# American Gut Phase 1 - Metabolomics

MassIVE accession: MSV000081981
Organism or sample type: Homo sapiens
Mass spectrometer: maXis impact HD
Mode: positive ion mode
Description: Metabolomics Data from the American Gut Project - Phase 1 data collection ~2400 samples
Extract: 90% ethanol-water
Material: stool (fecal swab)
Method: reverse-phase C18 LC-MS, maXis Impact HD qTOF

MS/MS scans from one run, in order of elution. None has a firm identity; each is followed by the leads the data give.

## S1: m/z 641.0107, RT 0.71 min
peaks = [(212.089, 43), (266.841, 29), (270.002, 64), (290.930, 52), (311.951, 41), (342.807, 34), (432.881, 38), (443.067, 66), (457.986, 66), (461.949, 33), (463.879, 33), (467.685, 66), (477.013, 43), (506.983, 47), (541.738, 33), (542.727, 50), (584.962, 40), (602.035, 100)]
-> Likely inorganic or metal-containing ion.

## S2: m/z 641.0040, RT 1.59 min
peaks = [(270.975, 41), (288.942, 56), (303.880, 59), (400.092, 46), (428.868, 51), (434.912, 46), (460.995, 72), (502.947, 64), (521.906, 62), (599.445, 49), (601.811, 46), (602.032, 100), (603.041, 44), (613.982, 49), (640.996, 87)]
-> Likely inorganic or metal-containing ion.

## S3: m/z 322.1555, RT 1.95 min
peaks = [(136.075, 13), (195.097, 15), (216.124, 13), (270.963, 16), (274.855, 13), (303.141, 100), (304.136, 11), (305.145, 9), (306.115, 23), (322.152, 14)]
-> Ion formula probably C19H20N3O2+. This scan alone may not settle the call.

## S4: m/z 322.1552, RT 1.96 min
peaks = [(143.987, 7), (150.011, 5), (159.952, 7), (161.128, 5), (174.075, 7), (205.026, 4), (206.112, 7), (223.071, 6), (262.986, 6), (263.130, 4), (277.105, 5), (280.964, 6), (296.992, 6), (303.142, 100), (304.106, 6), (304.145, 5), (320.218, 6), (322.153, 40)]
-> Ion formula probably C19H20N3O2+. This scan alone may not settle the call.

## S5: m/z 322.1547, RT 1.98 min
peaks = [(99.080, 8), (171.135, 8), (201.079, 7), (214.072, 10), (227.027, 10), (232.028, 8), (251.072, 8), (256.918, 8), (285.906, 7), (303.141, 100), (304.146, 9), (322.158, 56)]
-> Ion formula probably C19H20N3O2+. This scan alone may not settle the call.

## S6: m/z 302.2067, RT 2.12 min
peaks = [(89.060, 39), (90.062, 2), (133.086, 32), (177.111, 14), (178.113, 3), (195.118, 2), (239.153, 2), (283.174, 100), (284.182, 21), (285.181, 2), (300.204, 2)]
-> Probably not a sample metabolite as such: magnesium adduct ion, MgC16H31O2Na+.

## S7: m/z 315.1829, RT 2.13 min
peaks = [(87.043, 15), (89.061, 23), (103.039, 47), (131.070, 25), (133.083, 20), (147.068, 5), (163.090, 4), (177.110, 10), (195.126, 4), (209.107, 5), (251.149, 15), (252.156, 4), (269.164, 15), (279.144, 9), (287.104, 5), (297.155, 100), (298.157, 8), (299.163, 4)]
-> Probably not a sample metabolite as such: magnesium adduct ion, MgC15H31O3S+.

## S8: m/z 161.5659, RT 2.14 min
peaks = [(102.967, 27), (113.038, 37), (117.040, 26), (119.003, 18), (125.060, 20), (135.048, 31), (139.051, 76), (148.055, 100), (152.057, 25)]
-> No confident formula. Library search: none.

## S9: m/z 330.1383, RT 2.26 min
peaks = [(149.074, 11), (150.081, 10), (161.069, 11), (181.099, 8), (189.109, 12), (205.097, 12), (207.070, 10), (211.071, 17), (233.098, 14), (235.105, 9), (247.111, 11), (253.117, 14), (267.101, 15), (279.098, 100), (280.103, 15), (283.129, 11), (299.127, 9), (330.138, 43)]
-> Probably not a sample metabolite as such: calcium adduct ion, CaC9H28N3O5S+.

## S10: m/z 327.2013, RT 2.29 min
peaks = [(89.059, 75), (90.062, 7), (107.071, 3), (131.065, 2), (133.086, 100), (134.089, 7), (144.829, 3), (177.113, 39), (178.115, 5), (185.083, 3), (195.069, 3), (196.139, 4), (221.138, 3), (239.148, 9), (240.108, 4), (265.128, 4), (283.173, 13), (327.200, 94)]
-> C14H30O8, seen as [M+H]+; assigned to heptaethylene glycol, OCCOCCOCCOCCOCCOCCOCCO. Class: Organooxygen compounds. This scan alone may not settle the call.
Assigned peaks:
- 327.200 precursor
- 239.148 C10H23O6+ (loss of C4H8O2)
- 133.086 C6H13O3+
- 89.059 C4H9O2+
Ranked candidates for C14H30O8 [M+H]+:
- heptaethylene glycol, OCCOCCOCCOCCOCCOCCOCCO 92%
- other 8%

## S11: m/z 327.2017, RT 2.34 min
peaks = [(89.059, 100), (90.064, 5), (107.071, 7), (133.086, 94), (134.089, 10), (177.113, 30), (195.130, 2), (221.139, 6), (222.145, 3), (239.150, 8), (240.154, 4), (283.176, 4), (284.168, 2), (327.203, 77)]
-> C14H30O8, seen as [M+H]+; assigned to heptaethylene glycol, OCCOCCOCCOCCOCCOCCOCCO. Class: Organooxygen compounds. This scan alone may not settle the call.
Assigned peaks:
- 327.203 precursor
- 283.176 C12H27O7+ (loss of C2H4O)
- 221.139 C10H21O5+
- 133.086 C6H13O3+
- 89.059 C4H9O2+
Ranked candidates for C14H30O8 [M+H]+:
- heptaethylene glycol, OCCOCCOCCOCCOCCOCCOCCO 92%
- other 8%

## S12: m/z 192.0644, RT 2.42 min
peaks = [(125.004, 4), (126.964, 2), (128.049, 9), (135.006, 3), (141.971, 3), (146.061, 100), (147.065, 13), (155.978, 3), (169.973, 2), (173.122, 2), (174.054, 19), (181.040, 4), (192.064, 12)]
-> [M+H]+ of C10H9NO3; best candidate, uncertain: (2-oxo-2,3-dihydro-1H-indol-3-yl)acetic acid, O=C(O)CC1C(O)=Nc2ccccc21. This scan alone may not settle the call.
Assigned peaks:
- 192.064 precursor
- 174.054 C10H8NO2+ (loss of H2O)
- 146.061 C9H8NO+ (loss of CH2O2)
- 128.049 C9H6N+ (loss of CH2O2 + H2O)
Ranked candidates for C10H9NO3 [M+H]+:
- (2-oxo-2,3-dihydro-1H-indol-3-yl)acetic acid, O=C(O)CC1C(O)=Nc2ccccc21 51%
- 5-hydroxyindole-3-acetic acid, O=C(O)Cc1c[nH]c2ccc(O)cc12 4%
- other 45%

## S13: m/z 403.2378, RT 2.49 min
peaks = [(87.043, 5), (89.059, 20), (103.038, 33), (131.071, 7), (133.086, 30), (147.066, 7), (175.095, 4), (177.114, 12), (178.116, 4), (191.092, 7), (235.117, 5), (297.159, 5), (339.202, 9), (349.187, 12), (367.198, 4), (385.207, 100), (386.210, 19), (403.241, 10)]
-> Probably not a sample metabolite as such: magnesium adduct ion, MgC14H36N4O6Na+.

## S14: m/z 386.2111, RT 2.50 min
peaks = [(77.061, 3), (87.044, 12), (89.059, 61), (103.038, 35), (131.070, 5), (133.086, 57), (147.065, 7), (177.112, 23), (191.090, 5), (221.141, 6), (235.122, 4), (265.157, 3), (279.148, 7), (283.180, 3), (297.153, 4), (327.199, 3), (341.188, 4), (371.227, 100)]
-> Probably not a sample metabolite as such: magnesium adduct ion, MgC13H34N2O9+.

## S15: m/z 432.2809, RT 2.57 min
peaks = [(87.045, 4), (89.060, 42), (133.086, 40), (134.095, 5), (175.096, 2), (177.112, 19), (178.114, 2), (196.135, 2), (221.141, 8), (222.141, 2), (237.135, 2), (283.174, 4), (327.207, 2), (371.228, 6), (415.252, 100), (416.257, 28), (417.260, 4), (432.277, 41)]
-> [M+NH4]+ of C18H38O10, probably Nonaethylene glycol, OCCOCCOCCOCCOCCOCCOCCOCCOCCO. Class: Organooxygen compounds.
Assigned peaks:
- 432.277 precursor
- 415.252 C18H39O10+ (loss of NH3)
- 371.228 C16H35O9+ (loss of C2H7NO)
- 177.112 C8H17O4+
- 133.086 C6H13O3+
- 89.060 C4H9O2+
Ranked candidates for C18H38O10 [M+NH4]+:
- Nonaethylene glycol, OCCOCCOCCOCCOCCOCCOCCOCCOCCO 85%
- other 15%
